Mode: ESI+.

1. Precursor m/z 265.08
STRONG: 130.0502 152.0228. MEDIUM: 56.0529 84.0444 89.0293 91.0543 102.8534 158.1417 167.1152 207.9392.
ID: Small ions: 130.0502 C5H8NO3+, 91.0543 C7H7+, 84.0444 C4H6NO+. RT 9.0 min.

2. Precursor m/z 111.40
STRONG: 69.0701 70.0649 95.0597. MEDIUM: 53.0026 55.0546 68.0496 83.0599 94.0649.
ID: Not annotated. RT 9.0 min.

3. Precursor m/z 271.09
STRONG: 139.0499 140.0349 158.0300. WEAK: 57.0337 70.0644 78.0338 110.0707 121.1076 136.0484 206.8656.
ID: Unassigned. RT 9.1 min.

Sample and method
Organism: Homo sapiens
Acquired on: Q Exactive
Method: pHILIC, Q Exactive, positive mode MS/MS
Material: urine
Clinical group: resistant hypertension patients
Extract: chloroform/methanol/water (1:3:1)
Smoking: NonSmoker
Project: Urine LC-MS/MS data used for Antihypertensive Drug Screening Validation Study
